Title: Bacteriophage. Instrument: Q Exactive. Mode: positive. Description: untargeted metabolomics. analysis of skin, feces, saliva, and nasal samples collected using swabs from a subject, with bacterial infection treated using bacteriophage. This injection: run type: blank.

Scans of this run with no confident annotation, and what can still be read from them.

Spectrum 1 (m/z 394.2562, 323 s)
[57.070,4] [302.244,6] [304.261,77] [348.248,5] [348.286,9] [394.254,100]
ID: Candidate ion formulas, none certain: C20H37NNaO5+, score 0.08.

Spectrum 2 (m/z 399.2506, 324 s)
[55.055,27][C4H7+] [57.070,72][C4H9+ from *CCCC] [59.050,6][C3H7O+] [83.086,31][C6H11+] [98.984,14][H4O4P+] [101.096,39][C6H13O+ from *CCOCCCC] [125.000,5][C2H6O4P+] [143.010,14][C2H8O5P+] [199.073,68][C6H16O5P+] [296.295,100] [299.162,22][C12H28O6P+ from *OP(=O)(OCCOCCCC)OCCOCCCC] [399.252,4][C18H40O7P+ (precursor)]
ID: Likely Tri(butoxyethyl)phosphate, CCCCOCCOP(=O)(OCCOCCCC)OCCOCCCC (C18H39O7P, [M+H]+). Class: Organic phosphoric acids and derivatives.
Structure candidates for C18H39O7P [M+H]+, most likely first: Tri(butoxyethyl)phosphate, CCCCOCCOP(=O)(OCCOCCCC)OCCOCCCC 0.80 | tris[2-(2-methylpropoxy)ethyl] phosphate, CC(C)COCCOP(=O)(OCCOCC(C)C)OCCOCC(C)C 0.05 | something else 0.15

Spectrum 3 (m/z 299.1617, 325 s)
[55.055,16][C4H7+] [57.070,38][C4H9+ from *CCCC] [83.086,16][C6H11+] [95.016,7] [98.984,7][H4O4P+] [101.096,20][C6H13O+ from *CCOCCCC] [143.011,6][C2H8O5P+ loss of C10H20O] [199.073,27][C6H16O5P+ from *OP(=O)(O)OCCOCCCC] [282.279,100] [299.162,7][C12H28O6P+ (precursor)]
ID: Likely Bis(2-butoxyethyl) hydrogen phosphate, CCCCOCCOP(=O)(O)OCCOCCCC (C12H27O6P, [M+H]+). Class: Organic phosphoric acids and derivatives.
Structure candidates for C12H27O6P [M+H]+, most likely first: Bis(2-butoxyethyl) hydrogen phosphate, CCCCOCCOP(=O)(O)OCCOCCCC 0.83 | bis[2-(2-methylpropoxy)ethyl] hydrogen phosphate, CC(C)COCCOP(=O)(O)OCCOCC(C)C 0.05 | something else 0.12

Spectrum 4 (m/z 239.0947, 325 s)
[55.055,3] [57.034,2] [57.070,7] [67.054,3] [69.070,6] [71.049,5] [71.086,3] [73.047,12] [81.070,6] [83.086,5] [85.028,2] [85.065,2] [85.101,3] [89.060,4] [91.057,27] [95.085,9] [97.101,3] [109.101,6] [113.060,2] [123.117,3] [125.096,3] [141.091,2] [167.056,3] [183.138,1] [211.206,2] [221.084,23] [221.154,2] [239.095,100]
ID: Probably not a sample metabolite as such: magnesium adduct ion, MgC11H19O2S+.

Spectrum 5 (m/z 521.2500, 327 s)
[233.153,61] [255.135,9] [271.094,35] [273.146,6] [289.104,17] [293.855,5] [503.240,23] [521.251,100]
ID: Precursor loses H2O to 503.240. Candidate ion formulas, none certain: C29H38NaO7+, score 0.67. The first would be C29H38O7 as [M+Na]+. Assuming C29H38NaO7+: fragment formulas: 503.240 C29H36NaO6+, 289.104 C14H18NaO5+, 273.146 C15H22NaO3+, 271.094 C14H16NaO4+, 255.135 C15H20NaO2+, 233.153 C15H21O2+.

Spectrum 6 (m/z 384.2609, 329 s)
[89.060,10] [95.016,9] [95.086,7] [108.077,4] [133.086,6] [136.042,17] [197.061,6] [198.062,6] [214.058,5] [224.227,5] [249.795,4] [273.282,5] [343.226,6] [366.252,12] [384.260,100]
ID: Fragments with one fitting formula: 133.086 C6H13O3+, 95.086 C7H11+, 89.060 C4H9O2+. Often a marker: 133.086 (polyethylene glycol unit), 89.060 (polyethylene glycol unit); isomers are possible.

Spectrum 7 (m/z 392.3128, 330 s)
[69.070,4][C5H9+] [89.060,3] [104.092,3] [149.023,3] [168.998,4] [169.990,12] [250.178,16][C13H25NNaO2+ loss of C9H18O] [264.194,12][C14H27NNaO2+ loss of C8H16O] [392.314,100][C22H43NNaO3+ (precursor)]
ID: Ion formula probably C22H43NNaO3+.
Structure candidates for C22H43NO3 [M+Na]+, most likely first: Leu-C16:0, CCCCCCCCCCCCCCCC(=O)NC(CC(C)C)C(=O)O 0.12 | C=CC(C)(CC(C)(C)CC(C)(C)OCCC(C)(C)OC(C)C)C(=O)NC 0.04 | something else 0.84

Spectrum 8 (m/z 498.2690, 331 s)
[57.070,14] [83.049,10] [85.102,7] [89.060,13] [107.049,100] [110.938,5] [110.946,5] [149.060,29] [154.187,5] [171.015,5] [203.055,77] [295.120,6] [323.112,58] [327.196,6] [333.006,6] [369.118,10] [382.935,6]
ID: Candidate ion formulas, none certain: C25H40NO9+, score 0.83. The first would be C25H36O9 as [M+NH4]+. Assuming C25H40NO9+: fragment formulas: 369.118 C17H21O9+, 323.112 C16H19O7+, 203.055 C8H11O6+, 149.060 C9H9O2+, 107.049 C7H7O+, 89.060 C4H9O2+, 85.102 C6H13+, 83.049 C5H7O+, 57.070 C4H9+.

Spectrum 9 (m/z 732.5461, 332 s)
[87.044,11][C4H7O2+] [89.060,100][C4H9O2+] [96.897,4] [102.133,4] [117.090,5][C6H13O2+] [133.086,69][C6H13O3+] [177.112,14][C8H17O4+] [269.757,5] [423.670,5] [493.936,5]
ID: Tentatively CCCCCCCCCCCCOCCOCCOCCOCCOCCOCCOCCOCCOCCOCCOCCOCCO or a related isomer (C36H74O13, [M+NH4]+). Class: Organooxygen compounds.
Structure candidates for C36H74O13 [M+NH4]+, most likely first: CCCCCCCCCCCCOCCOCCOCCOCCOCCOCCOCCOCCOCCOCCOCCOCCO 0.51 | something else 0.49

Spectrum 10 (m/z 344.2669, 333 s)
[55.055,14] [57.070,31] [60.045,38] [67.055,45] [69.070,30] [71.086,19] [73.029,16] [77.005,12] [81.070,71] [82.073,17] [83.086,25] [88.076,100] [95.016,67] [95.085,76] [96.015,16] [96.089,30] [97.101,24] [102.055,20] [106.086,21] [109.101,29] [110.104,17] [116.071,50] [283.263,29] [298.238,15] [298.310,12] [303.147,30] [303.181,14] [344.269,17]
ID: Fragments with one fitting formula: 116.071 C5H10NO2+, 109.101 C8H13+, 106.086 C4H12NO2+, 102.055 C4H8NO2+, 97.101 C7H13+, 95.085 C7H11+, 88.076 C4H10NO+, 83.086 C6H11+, 81.070 C6H9+, 73.029 C3H5O2+, 71.086 C5H11+, 69.070 C5H9+, 67.055 C5H7+, 60.045 C2H6NO+, 57.070 C4H9+, 55.055 C4H7+.

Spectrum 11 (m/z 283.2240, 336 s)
[55.055,2][C4H7+] [57.070,6][C4H9+] [67.054,3][C5H7+] [69.070,5][C5H9+] [71.049,2][C4H7O+] [71.086,4][C5H11+] [81.070,6][C6H9+] [83.086,4][C6H11+] [85.101,3][C6H13+ loss of C9H19NaO3] [89.060,5] [93.070,2][C7H9+ loss of C8H23NaO3] [95.085,8][C7H11+ loss of C8H21NaO3] [97.065,1][C6H9O+ loss of C9H23NaO2] [97.101,4][C7H13+ loss of C8H19NaO3] [107.086,2][C8H11+ loss of C7H21NaO3] [109.101,5][C8H13+ loss of C7H19NaO3] [111.117,1][C8H15+ loss of C7H17NaO3] [121.101,2][C9H13+ loss of C6H19NaO3] [123.117,2][C9H15+ loss of C6H17NaO3] [133.086,2] [135.117,3][C10H15+ loss of C5H17NaO3] [137.133,1][C10H17+ loss of C5H15NaO3] [149.132,2][C11H17+ loss of C4H15NaO3] [155.143,1][C10H19O+ loss of C5H13NaO2] [242.284,14] [247.240,1] [265.253,1] [283.224,100][C15H32NaO3+ (precursor)]
ID: Likely formula C15H32O3 ([M+Na]+, ion C15H32NaO3+). This ion alone may not settle the call.

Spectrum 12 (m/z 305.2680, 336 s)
[57.070,39][C4H9+] [71.086,29][C5H11+] [85.101,21][C6H13+] [89.060,100] [107.070,7][C4H11O3+ loss of C13H26O] [133.086,15] [151.096,23][C6H15O4+ loss of C11H22]
ID: [M+H]+ of C17H36O4; probably 2-[2-(2-undecoxyethoxy)ethoxy]ethanol, CCCCCCCCCCCOCCOCCOCCO or a near isomer.
Structure candidates for C17H36O4 [M+H]+, most likely first: 2-[2-(2-undecoxyethoxy)ethoxy]ethanol, CCCCCCCCCCCOCCOCCOCCO 0.71 | 2-[2-[2-(2-methyldecoxy)ethoxy]ethoxy]ethanol, CCCCCCCCC(C)COCCOCCOCCO 0.04 | something else 0.25

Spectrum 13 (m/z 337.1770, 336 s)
[55.055,4][C4H7+] [57.070,6][C4H9+] [67.054,4][C5H7+] [69.045,14] [69.070,5][C5H9+] [71.086,5][C5H11+] [81.070,5][C6H9+] [83.086,3][C6H11+] [95.086,11][C7H11+] [109.101,12][C8H13+] [121.101,4][C9H13+] [123.116,4][C9H15+] [125.021,10][C4H6NaO3+] [135.117,5][C10H15+] [149.108,4] [186.122,4] [213.961,4] [319.226,7] [319.262,7] [328.215,4] [333.892,4] [337.177,100][C20H26NaO3+ (precursor)]
ID: Ion formula probably C20H26NaO3+.

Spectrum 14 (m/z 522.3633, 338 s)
[69.070,10][C5H9+] [71.050,24][C4H7O+] [85.028,14][C4H5O2+] [95.086,6][C7H11+] [97.065,6][C6H9O+] [111.992,5] [135.117,39][C10H15+] [153.127,100][C10H17O+] [164.113,7] [171.138,69][C10H19O2+] [184.073,6] [189.148,10][C10H21O3+] [214.764,5] [381.835,5] [397.771,5] [446.237,5]
ID: [M+NH4]+ of C26H48O9; probably Rha-C10-C10, CCCCCCCC(CC(=O)O)OC(=O)CC(CCCCCCC)OC1OC(C)C(O)C(O)C1O or a near isomer.
Structure candidates for C26H48O9 [M+NH4]+, most likely first: Rha-C10-C10, CCCCCCCC(CC(=O)O)OC(=O)CC(CCCCCCC)OC1OC(C)C(O)C(O)C1O 0.73 | something else 0.27

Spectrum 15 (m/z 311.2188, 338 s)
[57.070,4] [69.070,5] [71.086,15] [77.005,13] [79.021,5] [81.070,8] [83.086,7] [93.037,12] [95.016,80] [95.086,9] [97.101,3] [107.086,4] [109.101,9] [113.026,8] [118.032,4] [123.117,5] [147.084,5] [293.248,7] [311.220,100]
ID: Fragments with one fitting formula: 109.101 C8H13+, 95.086 C7H11+, 83.086 C6H11+, 81.070 C6H9+, 71.086 C5H11+, 69.070 C5H9+, 57.070 C4H9+.

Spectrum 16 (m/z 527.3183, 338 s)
[105.069,3][C8H9+] [169.047,7][C6H10NaO4+] [187.057,4][C6H12NaO5+] [211.130,57][C10H20NaO3+] [357.188,34][C16H30NaO7+ loss of C10H18O2] [381.261,47][C20H38NaO5+ loss of C6H10O4] [527.318,100][C26H48NaO9+ (precursor)]
ID: [M+Na]+ of C26H48O9; probably Rha-C10-C10, CCCCCCCC(CC(=O)O)OC(=O)CC(CCCCCCC)OC1OC(C)C(O)C(O)C1O or a near isomer. Class: Fatty Acyls.
Structure candidates for C26H48O9 [M+Na]+, most likely first: Rha-C10-C10, CCCCCCCC(CC(=O)O)OC(=O)CC(CCCCCCC)OC1OC(C)C(O)C(O)C1O 0.80 | something else 0.20

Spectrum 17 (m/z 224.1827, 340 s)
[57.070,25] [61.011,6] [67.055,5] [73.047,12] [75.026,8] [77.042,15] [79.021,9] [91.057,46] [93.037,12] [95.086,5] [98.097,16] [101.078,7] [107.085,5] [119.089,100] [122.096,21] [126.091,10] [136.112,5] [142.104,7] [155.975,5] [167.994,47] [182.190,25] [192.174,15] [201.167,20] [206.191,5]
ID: Unassigned.

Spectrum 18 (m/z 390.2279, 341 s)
[55.055,7][C4H7+] [57.070,6][C4H9+] [69.070,22][C5H9+] [71.086,5][C5H11+] [83.086,17][C6H11+] [97.101,13][C7H13+] [111.117,8][C8H15+] [167.994,100][C7H6NS2+] [390.229,34][C23H36NS2+ (precursor)]
ID: Likely formula C23H35NS2 ([M+H]+, ion C23H36NS2+).
Structure candidates for C23H35NS2 [M+H]+, most likely first: CCC(C)(C)CCC=C(CSc1nc2ccccc2s1)CC(C)(C)CC 0.05 | CCCCCCCCCCCCC=CCCSc1nc2ccccc2s1 (in silico) 0.05 | something else 0.90

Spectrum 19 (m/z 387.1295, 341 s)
[109.052,7] [122.060,6][C7H8NO+] [124.076,15][C7H10NO+] [138.055,4][C7H8NO2+] [150.055,5][C8H8NO2+] [151.050,20][C7H7N2O2+] [166.061,46][C7H8N3O2+] [167.045,26][C7H7N2O3+] [168.053,100][C7H8N2O3+•] [169.061,21][C7H9N2O3+] [194.056,10][C8H8N3O3+ loss of C10H11NO3] [236.067,5][C10H10N3O4+ loss of C8H9NO2] [264.061,9][C11H10N3O5+ loss of C7H9NO]
ID: Tentatively COc1ccc(N=NC(C(C)=O)C(=O)Nc2ccccc2OC)c([N+](=O)[O-])c1 or a related isomer (C18H18N4O6, [M+H]+).
Structure candidates for C18H18N4O6 [M+H]+, most likely first: COc1ccc(N=NC(C(C)=O)C(=O)Nc2ccccc2OC)c([N+](=O)[O-])c1 0.33 | COc1cc([N+](=O)[O-])ccc1N=NC(C(C)=O)C(=O)Nc1ccccc1OC 0.23 | something else 0.44
